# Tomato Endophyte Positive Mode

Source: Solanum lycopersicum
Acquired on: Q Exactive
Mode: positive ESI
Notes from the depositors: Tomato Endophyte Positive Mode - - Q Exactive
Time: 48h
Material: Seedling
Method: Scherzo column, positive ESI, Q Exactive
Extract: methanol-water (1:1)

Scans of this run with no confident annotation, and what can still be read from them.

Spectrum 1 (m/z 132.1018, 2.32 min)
86.0965 999 <C5H12N+ (CH2O2 lost)>; 72.9374 230; 90.9477 157;
122.0192 157; 113.9637 108; 99.0032 86;
108.9583 68; 125.9608 55; 132.1017 51 <C6H14NO2+ precursor>;
97.0075 49; 90.9032 40; 126.9613 40;
71.9296 38; 107.9503 26
Annotation: [M+H]+ of C6H13NO2; a weak lead is Leucine, CC(C)CC(N)C(=O)O or something close to it.
Chance of each structure for C6H13NO2 [M+H]+: Leucine, CC(C)CC(N)C(=O)O (0.67); Isoleucine, CCC(C)C(N)C(=O)O (0.06); other (0.27)

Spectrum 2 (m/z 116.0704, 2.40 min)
70.0654 999 <C4H8N+ (CH2O2 lost)>; 116.0705 277 <C5H10NO2+ precursor>; 93.0366 157;
74.0603 117 <C3H8NO+ (C2H2O lost)>; 91.0046 73; 81.9995 41;
72.9373 37; 74.9378 36; 84.0445 28;
71.0130 28; 90.9477 27; 75.0263 25;
92.9480 23; 74.0239 22
Annotation: [M+H]+ of C5H9NO2; probably Proline, O=C(O)C1CCCN1 or a near isomer.
Chance of each structure for C5H9NO2 [M+H]+: Proline, O=C(O)C1CCCN1 (0.23); other (0.77)

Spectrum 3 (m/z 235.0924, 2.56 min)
102.0550 999 <C4H8NO2+>; 132.0655 366 <C5H10NO3+>; 160.0605 339 <C6H10NO4+ (C2H5NO2 lost)>;
235.0919 269 <C8H15N2O6+ precursor>; 189.0870 191 <C7H13N2O4+ (CH2O2 lost)>; 217.0819 144 <C8H13N2O5+ (H2O lost)>;
86.0601 80 <C4H8NO+>; 88.0394 57 <C3H6NO2+>; 114.0551 54 <C5H8NO2+>;
147.0441 47; 74.0603 45 <C3H8NO+>; 143.0820 30;
171.0763 20
Annotation: Likely Ethylenediaminetriacetic acid, O=C(O)CNCCN(CC(=O)O)CC(=O)O (C8H14N2O6, [M+H]+).
Chance of each structure for C8H14N2O6 [M+H]+: Ethylenediaminetriacetic acid, O=C(O)CNCCN(CC(=O)O)CC(=O)O (0.70); other (0.30)

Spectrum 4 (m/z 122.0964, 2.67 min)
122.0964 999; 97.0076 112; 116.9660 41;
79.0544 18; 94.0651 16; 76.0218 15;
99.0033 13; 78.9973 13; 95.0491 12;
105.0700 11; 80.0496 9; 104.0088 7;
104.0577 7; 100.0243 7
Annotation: The ion is C8H12N+.

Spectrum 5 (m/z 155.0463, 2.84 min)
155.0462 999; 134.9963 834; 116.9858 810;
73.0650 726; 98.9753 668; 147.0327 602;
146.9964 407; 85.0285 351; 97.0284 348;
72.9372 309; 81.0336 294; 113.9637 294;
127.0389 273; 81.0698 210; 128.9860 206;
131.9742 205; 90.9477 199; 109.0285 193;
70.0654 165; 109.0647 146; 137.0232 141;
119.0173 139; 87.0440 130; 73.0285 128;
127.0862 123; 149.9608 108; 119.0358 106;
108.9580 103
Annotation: Fragments with one fitting formula: 127.0389 C6H7O3+, 109.0285 C6H5O2+, 97.0284 C5H5O2+, 87.0440 C4H7O2+, 85.0285 C4H5O2+, 81.0336 C5H5O+, 73.0650 C4H9O+, 73.0285 C3H5O2+. No formula scored well. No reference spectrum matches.

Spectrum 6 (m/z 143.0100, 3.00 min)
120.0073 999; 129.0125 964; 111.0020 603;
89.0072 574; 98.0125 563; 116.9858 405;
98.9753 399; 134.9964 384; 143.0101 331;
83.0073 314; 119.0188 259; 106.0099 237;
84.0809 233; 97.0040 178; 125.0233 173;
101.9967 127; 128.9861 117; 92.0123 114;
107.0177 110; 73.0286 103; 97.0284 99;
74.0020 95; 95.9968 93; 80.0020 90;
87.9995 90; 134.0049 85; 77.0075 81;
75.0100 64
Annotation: Losses from the precursor: CH2O2 to 97.0040. No formula scored well. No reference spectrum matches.

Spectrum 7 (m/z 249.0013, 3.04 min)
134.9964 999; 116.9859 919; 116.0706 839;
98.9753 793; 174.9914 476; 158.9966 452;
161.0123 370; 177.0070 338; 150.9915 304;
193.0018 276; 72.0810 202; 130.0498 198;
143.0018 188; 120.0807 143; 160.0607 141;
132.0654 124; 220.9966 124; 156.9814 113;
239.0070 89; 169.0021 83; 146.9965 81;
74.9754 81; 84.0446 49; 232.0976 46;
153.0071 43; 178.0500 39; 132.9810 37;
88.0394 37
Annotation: No formula scored well. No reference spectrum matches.

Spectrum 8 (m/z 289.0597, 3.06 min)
229.0277 999 <C8H9N2O4S+ (CH4N2O lost)>; 185.0379 747 <C7H9N2O2S+>; 157.0067 746 <C5H5N2O2S+>;
113.0167 718 <C4H5N2S+>; 289.0590 652 <C9H13N4O5S+ precursor>; 138.9960 600 <C5H3N2OS+>;
228.0438 441 <C8H10N3O3S+ (CH3NO2 lost)>; 245.0701 417 <C8H13N4O3S+ (CO2 lost)>; 139.0324 415 <C6H7N2S+>;
140.0691 396 <C5H8N4O+•>; 183.0224 341 <C7H7N2O2S+>; 202.0646 249 <C7H12N3O2S+ (C2HNO3 lost)>;
226.0280 162 <C8H8N3O3S+ (CH5NO2 lost)>; 120.0113 125 <C3H6NO2S+>; 211.0168 122 <C8H7N2O3S+ (CH6N2O2 lost)>;
97.0635 119; 124.0505 109 <C5H6N3O+>; 200.1644 106;
123.0426 99; 72.0811 92 <C4H10N+>; 127.0391 90 <C6H7O3+>;
272.0328 77 <C9H10N3O5S+ (NH3 lost)>; 81.0447 75 <C4H5N2+>; 122.0270 64 <C3H8NO2S+>;
112.0216 61 <C5H6NS+>; 165.0117 60 <C7H5N2OS+>; 182.0386 53 <C7H8N3OS+>;
271.2377 48
Annotation: Ion C9H13N4O5S+, likely [M+H]+ of C9H12N4O5S; structure open.

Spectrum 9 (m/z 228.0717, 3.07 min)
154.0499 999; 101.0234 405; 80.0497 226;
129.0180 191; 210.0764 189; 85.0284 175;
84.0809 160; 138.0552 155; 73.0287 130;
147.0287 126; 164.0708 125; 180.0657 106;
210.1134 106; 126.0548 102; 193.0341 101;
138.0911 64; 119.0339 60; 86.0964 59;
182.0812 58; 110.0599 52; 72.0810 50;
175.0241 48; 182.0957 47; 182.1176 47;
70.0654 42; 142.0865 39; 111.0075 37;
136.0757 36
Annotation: The ion is C6H14NO8+. A better scan would help confirm this.

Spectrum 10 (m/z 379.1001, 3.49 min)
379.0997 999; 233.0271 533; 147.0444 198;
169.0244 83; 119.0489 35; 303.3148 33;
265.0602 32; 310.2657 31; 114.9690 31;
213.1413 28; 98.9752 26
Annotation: The ion is C13H24KO10+. Another ion of the same compound would help confirm this.

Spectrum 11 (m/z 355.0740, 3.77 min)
177.0328 999 <C5H9N2O3S+>; 131.0450 526 <C4H7N2O3+>; 130.0499 379 <C5H8NO3+>;
235.0205 326 <C7H11N2O3S2+>; 355.0742 295 <C10H19N4O6S2+ precursor>; 85.0397 275 <C3H5N2O+>;
209.0049 156 <C5H9N2O3S2+>; 211.0204 155 <C5H11N2O3S2+>; 179.0483 130 <C5H11N2O3S+>;
113.0345 125 <C4H5N2O2+>; 92.0164 113 <C2H6NOS+>; 131.9935 101;
76.0217 96 <C2H6NS+>; 162.0219 93 <C5H8NO3S+>; 112.0393 74 <C5H6NO2+>;
107.9938 72 <C2H6NS2+>; 76.0395 47 <C2H6NO2+>; 99.0556 45 <C4H7N2O+>;
84.0445 42 <C4H6NO+>; 116.0164 42 <C4H6NOS+>; 144.0115 41 <C5H6NO2S+>;
145.0603 36; 143.0452 33; 160.0066 33;
74.0062 32; 189.0152 31; 298.0519 31;
100.0215 25
Annotation: [M+H]+ of C10H18N4O6S2; probably Cys-Gly disulfide, NC(CSSCC(N)C(=O)NCC(=O)O)C(=O)NCC(=O)O or a near isomer.
Chance of each structure for C10H18N4O6S2 [M+H]+: Cys-Gly disulfide, NC(CSSCC(N)C(=O)NCC(=O)O)C(=O)NCC(=O)O (0.74); other (0.26)

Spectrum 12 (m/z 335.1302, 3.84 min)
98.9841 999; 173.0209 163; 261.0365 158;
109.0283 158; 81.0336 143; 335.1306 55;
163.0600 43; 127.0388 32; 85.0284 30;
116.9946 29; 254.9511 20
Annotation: Fragments with one fitting formula: 109.0283 C6H5O2+, 81.0336 C5H5O+. No formula scored well. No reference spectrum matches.

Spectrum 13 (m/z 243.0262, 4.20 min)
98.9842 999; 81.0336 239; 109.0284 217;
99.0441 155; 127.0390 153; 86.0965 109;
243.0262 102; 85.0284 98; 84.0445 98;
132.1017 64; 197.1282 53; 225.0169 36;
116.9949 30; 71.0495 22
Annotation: Fragments with one fitting formula: 109.0284 C6H5O2+, 99.0441 C5H7O2+, 85.0284 C4H5O2+, 84.0445 C4H6NO+, 81.0336 C5H5O+. No formula scored well. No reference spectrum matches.

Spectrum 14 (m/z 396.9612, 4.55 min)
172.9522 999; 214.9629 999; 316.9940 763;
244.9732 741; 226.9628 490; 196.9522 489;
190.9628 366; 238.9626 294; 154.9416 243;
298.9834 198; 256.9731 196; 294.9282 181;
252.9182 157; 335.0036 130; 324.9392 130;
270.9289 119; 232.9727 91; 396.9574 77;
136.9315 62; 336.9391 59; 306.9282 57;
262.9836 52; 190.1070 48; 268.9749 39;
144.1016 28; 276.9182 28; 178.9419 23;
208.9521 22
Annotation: Likely inorganic or metal-containing ion.

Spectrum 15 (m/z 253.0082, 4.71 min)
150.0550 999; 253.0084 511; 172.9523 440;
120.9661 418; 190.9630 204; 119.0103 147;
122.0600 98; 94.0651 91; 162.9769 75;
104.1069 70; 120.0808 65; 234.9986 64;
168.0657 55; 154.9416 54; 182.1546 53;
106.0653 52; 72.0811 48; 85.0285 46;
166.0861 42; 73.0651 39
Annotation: Ion C5H11NaO8P+, likely [M+Na]+ of C5H11O8P; structure open. Much of the strong signal is not assigned to this ion.

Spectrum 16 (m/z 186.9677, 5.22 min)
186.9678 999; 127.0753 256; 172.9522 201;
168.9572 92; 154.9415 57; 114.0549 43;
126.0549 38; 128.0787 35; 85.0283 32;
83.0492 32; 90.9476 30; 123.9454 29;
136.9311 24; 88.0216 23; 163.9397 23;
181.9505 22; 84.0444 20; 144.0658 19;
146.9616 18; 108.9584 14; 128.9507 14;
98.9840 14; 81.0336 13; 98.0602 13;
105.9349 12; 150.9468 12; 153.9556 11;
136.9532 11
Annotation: Likely inorganic or metal-containing ion. A better scan would help confirm this.

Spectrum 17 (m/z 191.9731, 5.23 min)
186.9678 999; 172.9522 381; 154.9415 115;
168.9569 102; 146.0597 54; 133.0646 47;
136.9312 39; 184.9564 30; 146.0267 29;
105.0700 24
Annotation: Likely inorganic or metal-containing ion.

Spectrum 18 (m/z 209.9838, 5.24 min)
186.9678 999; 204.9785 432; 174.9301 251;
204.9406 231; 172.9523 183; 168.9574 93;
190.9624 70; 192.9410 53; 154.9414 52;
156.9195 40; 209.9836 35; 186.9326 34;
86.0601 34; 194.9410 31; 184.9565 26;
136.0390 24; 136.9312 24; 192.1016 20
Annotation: Likely inorganic or metal-containing ion.

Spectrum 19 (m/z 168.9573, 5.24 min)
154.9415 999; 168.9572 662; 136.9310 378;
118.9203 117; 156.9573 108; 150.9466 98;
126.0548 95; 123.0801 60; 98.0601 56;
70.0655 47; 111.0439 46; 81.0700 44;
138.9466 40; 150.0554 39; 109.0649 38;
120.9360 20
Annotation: Likely metal adduct ion.
